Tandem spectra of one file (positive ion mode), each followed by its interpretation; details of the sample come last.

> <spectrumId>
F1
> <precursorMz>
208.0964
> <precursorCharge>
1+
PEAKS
84.960:32, 101.060:5 <C5H9O2+>, 102.970:8, 108.044:8 <C6H6NO+>,
120.081:100 <C8H10N+ (C3H4O3 lost)>, 125.986:6, 135.044:6 <C8H7O2+ (C3H7NO lost)>, 143.997:17,
149.107:6, 162.091:18 <C10H12NO+ (CH2O2 lost)>, 163.123:43, 166.086:36 <C9H12NO2+ (C2H2O lost)>,
167.034:10, 167.070:15 <C9H11O3+ (C2H3N lost)>, 180.101:6 <C10H14NO2+ (CO lost)>, 191.070:7 <C11H11O3+ (NH3 lost)>,
191.118:53, 208.097:8 <precursor>
Annotation: Likely N-acetylphenylalanine, CC(=O)NC(Cc1ccccc1)C(=O)O or a close isomer (C11H13NO3, [M+H]+). It comes off at 3.0 min.
Chance of each structure for C11H13NO3 [M+H]+: N-acetylphenylalanine, CC(=O)NC(Cc1ccccc1)C(=O)O, p=0.49; other, p=0.51

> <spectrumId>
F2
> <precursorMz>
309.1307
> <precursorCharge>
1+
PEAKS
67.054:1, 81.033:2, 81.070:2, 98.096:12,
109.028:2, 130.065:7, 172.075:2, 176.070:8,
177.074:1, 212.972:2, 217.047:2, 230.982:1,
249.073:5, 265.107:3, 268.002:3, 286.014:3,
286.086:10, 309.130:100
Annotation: Ion formula probably C14H22NaO6+. This ion alone may not settle the call. It comes off at 2.8 min.

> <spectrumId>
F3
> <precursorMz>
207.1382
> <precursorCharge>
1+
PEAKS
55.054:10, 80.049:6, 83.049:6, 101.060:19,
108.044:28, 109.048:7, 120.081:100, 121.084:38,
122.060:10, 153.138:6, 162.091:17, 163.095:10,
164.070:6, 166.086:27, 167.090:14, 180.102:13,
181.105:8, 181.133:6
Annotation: By mass alone: 153.138 C9H17N2+, 101.060 C5H9O2+, 83.049 C5H7O+, 55.054 C4H7+. It comes off at 2.8 min.

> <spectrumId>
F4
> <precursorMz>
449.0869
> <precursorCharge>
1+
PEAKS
313.104:100 <C16H18NaO5+>, 314.107:11, 354.131:1, 383.109:4 <C19H20NaO7+ (H2O2S lost)>,
387.086:2, 431.076:2, 449.087:35 <precursor>
Annotation: [M+Na]+ of C19H22O9S; best candidate, uncertain: Cyclosulfoxicurvularin, CC1CCCC2C(C(=O)c3c(O)cc(O)cc3CC(=O)O1)C(O)(C(=O)O)C[S+]2[O-]. It comes off at 3.0 min.
Chance of each structure for C19H22O9S [M+Na]+: Cyclosulfoxicurvularin, CC1CCCC2C(C(=O)c3c(O)cc(O)cc3CC(=O)O1)C(O)(C(=O)O)C[S+]2[O-], p=0.68; CC1CCCC(S(=O)CC(=O)C(=O)O)CC(=O)c2c(O)cc(O)cc2CC(=O)O1 (in silico), p=0.03; other, p=0.29

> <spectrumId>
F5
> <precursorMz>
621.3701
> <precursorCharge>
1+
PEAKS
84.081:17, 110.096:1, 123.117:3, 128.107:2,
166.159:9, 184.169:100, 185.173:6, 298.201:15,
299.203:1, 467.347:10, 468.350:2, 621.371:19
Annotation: By mass alone: 166.159 C11H20N+, 84.081 C5H10N+. Possible markers: 84.081 (lysine or pipecolate immonium). It comes off at 2.8 min.

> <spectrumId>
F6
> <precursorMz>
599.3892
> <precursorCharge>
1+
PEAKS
81.070:8 <C6H9+>, 84.081:41 <C5H10N+>, 102.091:59 <C5H12NO+>, 123.117:35 <C9H15+>,
128.107:7 <C7H14NO+>, 159.065:17 <C7H11O4+>, 166.159:13 <C11H20N+>, 184.169:67 <C11H22NO+>,
202.107:16 <C9H16NO4+>, 216.123:100 <C10H18NO4+>, 217.126:6, 242.138:6 <C12H20NO4+>,
285.180:11 <C14H25N2O4+>, 298.201:41 <C16H28NO4+>, 302.196:10 <C15H28NO5+>, 385.269:12 <C20H37N2O5+>,
499.301:10 <C25H43N2O8+>, 599.389:73 <precursor>
Annotation: Ion formula probably C31H55N2O9+. It comes off at 2.9 min.

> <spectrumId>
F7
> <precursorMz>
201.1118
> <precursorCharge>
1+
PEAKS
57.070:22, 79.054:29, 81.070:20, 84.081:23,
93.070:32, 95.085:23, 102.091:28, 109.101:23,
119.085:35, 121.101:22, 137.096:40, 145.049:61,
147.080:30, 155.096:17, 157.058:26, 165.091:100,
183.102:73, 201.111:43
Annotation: Mass differences fit H2O to 183.102, 2 H2O to 165.091, C4H8 to 145.049, CH2O2 + H2O to 137.096. By mass alone: 145.049 C6H9O4+, 137.096 C9H13O+, 109.101 C8H13+, 95.085 C7H11+, 93.070 C7H9+, 84.081 C5H10N+, 81.070 C6H9+, 79.054 C6H7+, 57.070 C4H9+. Possible markers: 84.081 (lysine or pipecolate immonium). It comes off at 3.0 min.

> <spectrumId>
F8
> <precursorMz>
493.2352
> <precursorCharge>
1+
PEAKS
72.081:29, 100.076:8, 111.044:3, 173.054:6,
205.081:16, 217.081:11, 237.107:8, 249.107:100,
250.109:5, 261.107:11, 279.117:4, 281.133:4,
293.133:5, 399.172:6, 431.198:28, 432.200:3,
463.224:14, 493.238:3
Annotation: Mass differences fit CH2O to 463.224. By mass alone: 100.076 C5H10NO+, 72.081 C4H10N+. It comes off at 3.1 min.

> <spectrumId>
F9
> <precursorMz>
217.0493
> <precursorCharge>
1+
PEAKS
100.039:5, 118.065:2, 147.080:2, 156.011:4,
159.065:2, 161.060:4, 175.039:2, 175.074:10,
175.087:2, 176.047:9, 176.972:3, 181.122:2,
189.054:99 <C11H9O3+ (CO lost)>, 189.090:12, 190.058:5, 199.075:4,
200.070:2, 217.049:100 <precursor>
Annotation: Ion formula probably C12H9O4+. This scan alone may not settle the call. It comes off at 3.0 min.

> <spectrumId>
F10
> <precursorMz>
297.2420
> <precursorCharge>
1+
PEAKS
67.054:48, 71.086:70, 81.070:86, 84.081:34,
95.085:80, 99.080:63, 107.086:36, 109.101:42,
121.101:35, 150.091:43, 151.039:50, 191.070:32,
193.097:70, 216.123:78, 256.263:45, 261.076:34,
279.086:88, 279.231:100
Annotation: Mass differences fit H2O to 279.231. By mass alone: 109.101 C8H13+, 107.086 C8H11+, 99.080 C6H11O+, 95.085 C7H11+, 84.081 C5H10N+, 81.070 C6H9+, 71.086 C5H11+, 67.054 C5H7+. Possible markers: 84.081 (lysine or pipecolate immonium). It comes off at 2.8 min.

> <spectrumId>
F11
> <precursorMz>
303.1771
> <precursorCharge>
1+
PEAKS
86.096:6 <C5H12N+>, 102.091:5 <C5H12NO+>, 113.060:49 <C6H9O2+>, 123.117:3,
143.118:4 <C7H15N2O+>, 163.072:100 <C6H7N6+>, 164.077:3, 177.088:12,
195.099:43, 207.099:8 <C8H11N6O+ (C3H12O3 lost)>, 209.114:6 <C8H13N6O+ (C3H10O3 lost)>, 239.072:3,
239.125:41 <C9H15N6O2+ (C2H8O2 lost)>, 257.080:6, 262.986:2, 271.151:8 <C10H19N6O3+ (CH4O lost)>,
285.075:24, 286.078:3
Annotation: Ion formula probably C11H23N6O4+. It comes off at 3.0 min.

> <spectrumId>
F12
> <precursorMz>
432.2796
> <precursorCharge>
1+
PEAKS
73.065:1, 87.044:6 <C4H7O2+>, 89.060:100 <C4H9O2+ (*CCOCCO)>, 90.063:3,
107.070:2, 130.086:1, 131.070:2, 133.086:63 <C6H13O3+ (*CCOCCOCCO)>,
134.089:3, 177.112:16 <C8H17O4+ (*CCOCCOCCOCCO)>, 221.138:2, 283.174:1,
327.200:1, 371.227:1, 415.253:15 <C18H39O10+ (NH3 lost)>, 416.256:2
Annotation: Likely Nonaethylene glycol, OCCOCCOCCOCCOCCOCCOCCOCCOCCO (C18H38O10, [M+NH4]+). Class: Organooxygen compounds. It comes off at 2.9 min.
Chance of each structure for C18H38O10 [M+NH4]+: Nonaethylene glycol, OCCOCCOCCOCCOCCOCCOCCOCCOCCO, p=0.88; other, p=0.12

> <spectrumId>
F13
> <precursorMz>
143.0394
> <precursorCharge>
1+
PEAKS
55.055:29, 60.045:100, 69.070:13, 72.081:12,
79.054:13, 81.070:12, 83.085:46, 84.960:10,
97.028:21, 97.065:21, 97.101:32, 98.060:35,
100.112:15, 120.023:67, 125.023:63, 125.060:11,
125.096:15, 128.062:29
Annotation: By mass alone: 98.060 C5H8NO+, 97.065 C6H9O+, 81.070 C6H9+, 79.054 C6H7+, 69.070 C5H9+. It comes off at 3.0 min.

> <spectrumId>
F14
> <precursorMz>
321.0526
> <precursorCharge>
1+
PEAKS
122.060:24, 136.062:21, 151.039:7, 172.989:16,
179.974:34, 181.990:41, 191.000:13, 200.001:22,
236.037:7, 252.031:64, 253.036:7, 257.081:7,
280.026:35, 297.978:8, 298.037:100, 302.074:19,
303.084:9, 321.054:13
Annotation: Reads as iron adduct ion (FeC13H17N2O4+). It comes off at 2.7 min.

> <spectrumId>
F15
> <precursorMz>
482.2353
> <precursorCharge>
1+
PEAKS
81.070:3, 84.081:100 <C5H10N+>, 85.084:4, 110.096:8 <C7H12N+>,
115.039:2, 116.107:2, 123.117:31 <C9H15+>, 145.050:4,
151.072:3, 165.088:4, 166.159:52 <C11H20N+>, 167.163:3,
195.099:5 <C9H16NaO3+>, 242.139:3, 298.201:42 <C16H28NO4+>, 299.205:6,
328.211:73 <C17H30NO5+>, 329.215:10
Annotation: Ion C22H37NNaO9+, likely [M+Na]+ of C22H37NO9; structure open. This ion alone may not settle the call. It comes off at 3.0 min.

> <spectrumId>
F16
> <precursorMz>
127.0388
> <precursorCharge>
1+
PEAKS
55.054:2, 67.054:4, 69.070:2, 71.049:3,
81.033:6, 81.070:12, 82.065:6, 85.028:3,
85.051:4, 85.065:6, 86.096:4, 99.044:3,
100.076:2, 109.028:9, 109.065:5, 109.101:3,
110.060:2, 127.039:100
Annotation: Mass differences fit H2O to 109.028, CO to 99.044, C2H2O to 85.028, CH2O2 to 81.033. By mass alone: 109.028 C6H5O2+, 99.044 C5H7O2+, 85.028 C4H5O2+, 81.033 C5H5O+, 71.049 C4H7O+, 67.054 C5H7+, 55.054 C4H7+. It comes off at 2.8 min.

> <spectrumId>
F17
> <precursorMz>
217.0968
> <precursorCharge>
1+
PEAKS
72.044:25 <C3H6NO+>, 100.039:100 <C4H6NO2+ (*C(=O)CNC(C)=O)>, 101.042:3, 118.065:29 <C8H8N+ (*c1c[nH]c2ccccc12)>,
130.065:12 <C9H8N+ indolylmethyl (quinolinium)>, 157.076:22 <C10H9N2+ (C2H4O2 lost)>, 158.060:21 <C10H8NO+ (*CC(=O)c1c[nH]c2ccccc12)>, 159.064:3,
161.059:2, 171.091:5 <C11H11N2+ (CH2O2 lost)>, 175.087:58 <C10H11N2O+ (C2H2O lost)>, 176.090:3,
176.971:5, 189.054:19, 189.090:3, 194.982:3,
199.087:5 <C12H11N2O+ (H2O lost)>, 207.065:9
Annotation: Likely N-Acetyl-beta-oxotryptamine, CC(=O)NCC(=O)c1c[nH]c2ccccc12 (C12H12N2O2, [M+H]+). Class: Indoles and derivatives. It comes off at 3.0 min.
Chance of each structure for C12H12N2O2 [M+H]+: N-Acetyl-beta-oxotryptamine, CC(=O)NCC(=O)c1c[nH]c2ccccc12, p=0.70; N-[(1S)-1-(1H-indol-3-yl)-2-oxoethyl]acetamide, CC(=O)NC(C=O)c1c[nH]c2ccccc12, p=0.04; other, p=0.26

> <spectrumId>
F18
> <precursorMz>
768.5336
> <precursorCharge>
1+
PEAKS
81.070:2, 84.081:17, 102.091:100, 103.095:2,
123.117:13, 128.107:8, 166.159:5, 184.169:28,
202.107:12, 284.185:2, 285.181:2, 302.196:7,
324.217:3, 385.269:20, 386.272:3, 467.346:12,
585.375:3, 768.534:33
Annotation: By mass alone: 166.159 C11H20N+, 128.107 C7H14NO+, 123.117 C9H15+, 102.091 C5H12NO+, 84.081 C5H10N+. Possible markers: 84.081 (lysine or pipecolate immonium). It comes off at 2.8 min.

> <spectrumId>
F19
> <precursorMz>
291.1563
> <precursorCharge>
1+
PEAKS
81.033:3 <C5H5O+>, 81.070:7 <C6H9+>, 95.085:12 <C7H11+>, 123.044:5 <C7H7O2+>,
123.080:8 <C8H11O+>, 167.034:5, 169.049:3 <C8H9O4+>, 177.054:2,
193.049:5, 195.028:3, 205.049:2, 215.143:2 <C15H19O+ (H5NaO3 lost)>,
221.044:2, 245.080:6, 268.003:2, 273.076:2,
273.112:4, 291.156:100 <precursor>
Annotation: Ion formula probably C15H24NaO4+. It comes off at 3.0 min.

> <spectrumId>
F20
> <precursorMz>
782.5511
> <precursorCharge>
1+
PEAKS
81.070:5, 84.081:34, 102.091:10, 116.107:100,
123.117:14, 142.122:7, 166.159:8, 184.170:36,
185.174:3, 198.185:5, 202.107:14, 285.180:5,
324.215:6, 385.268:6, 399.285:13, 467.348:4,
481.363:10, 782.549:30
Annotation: By mass alone: 166.159 C11H20N+, 142.122 C8H16NO+, 123.117 C9H15+, 116.107 C6H14NO+, 102.091 C5H12NO+, 84.081 C5H10N+. Possible markers: 84.081 (lysine or pipecolate immonium). It comes off at 2.8 min.

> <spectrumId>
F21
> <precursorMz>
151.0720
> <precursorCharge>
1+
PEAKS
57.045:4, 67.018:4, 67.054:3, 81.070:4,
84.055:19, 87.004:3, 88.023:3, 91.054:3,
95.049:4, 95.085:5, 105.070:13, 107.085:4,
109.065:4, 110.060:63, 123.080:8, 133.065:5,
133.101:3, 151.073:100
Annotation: By mass alone: 110.060 C6H8NO+, 109.065 C7H9O+, 95.085 C7H11+, 95.049 C6H7O+, 84.055 C3H6N3+, 81.070 C6H9+, 67.054 C5H7+, 57.045 C2H5N2+. It comes off at 3.1 min.

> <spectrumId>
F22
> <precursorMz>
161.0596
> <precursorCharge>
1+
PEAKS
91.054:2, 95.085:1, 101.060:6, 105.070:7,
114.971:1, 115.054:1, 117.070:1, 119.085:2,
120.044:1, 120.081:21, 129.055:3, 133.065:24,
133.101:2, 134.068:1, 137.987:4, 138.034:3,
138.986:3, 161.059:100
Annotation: Mass differences fit CO to 133.065. By mass alone: 115.054 C9H7+, 105.070 C8H9+, 95.085 C7H11+, 91.054 C7H7+. It comes off at 3.0 min.

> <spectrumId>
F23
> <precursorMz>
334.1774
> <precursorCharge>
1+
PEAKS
80.026:3, 81.070:5 <C6H9+>, 115.039:4, 120.057:100 <C5H11ClN+>,
121.061:3, 123.117:18 <C9H15+>, 133.049:1, 146.073:3,
334.177:15 <precursor>
Annotation: Ion C16H29ClNO4+, likely [M+H]+ of C16H28ClNO4; structure open. It comes off at 2.9 min.
Chance of each structure for C16H28ClNO4 [M+H]+: CC1(C)CC(OC(=O)CCCC(=O)O)CC(C)(C)N1CCCl (in silico), p=0.14; other, p=0.86

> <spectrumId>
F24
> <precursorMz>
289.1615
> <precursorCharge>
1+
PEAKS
151.072:75, 152.077:2, 165.088:91, 166.092:3,
195.099:100 <C7H11N6O+ (C3H10O3 lost)>, 196.102:4, 205.049:1, 227.125:6 <C8H15N6O2+ (C2H6O2 lost)>,
243.017:1, 257.135:5 <C9H17N6O3+ (CH4O lost)>, 271.059:2, 275.146:2
Annotation: [M+H]+ of C10H20N6O4; best candidate, uncertain: COCN(CO)c1nc(N)nc(N(COC)COC)n1. Class: Organooxygen compounds. It comes off at 3.0 min.
Chance of each structure for C10H20N6O4 [M+H]+: COCN(CO)c1nc(N)nc(N(COC)COC)n1, p=0.50; COCNc1nc(NCOC)nc(N(CO)COC)n1, p=0.13; other, p=0.37

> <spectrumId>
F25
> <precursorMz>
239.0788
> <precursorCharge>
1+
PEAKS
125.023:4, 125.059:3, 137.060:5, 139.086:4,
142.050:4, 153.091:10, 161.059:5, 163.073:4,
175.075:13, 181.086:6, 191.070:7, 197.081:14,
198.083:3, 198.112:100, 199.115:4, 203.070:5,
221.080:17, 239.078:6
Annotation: Ion formula probably C12H12N2NaO2+. This ion alone may not settle the call. Some main peaks are unassigned, so the spectrum may be mixed. It comes off at 3.1 min.

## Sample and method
Source: Alternaria
Mass spectrometer: Q Exactive
Material: fungal culture extract
Method: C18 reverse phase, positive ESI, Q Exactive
Extract: ethyl acetate
Time: 3 weeks
Study: Chemical and Genetic Fungal Diversity
Keywords: LCMS, ALTERNARIA
Accession: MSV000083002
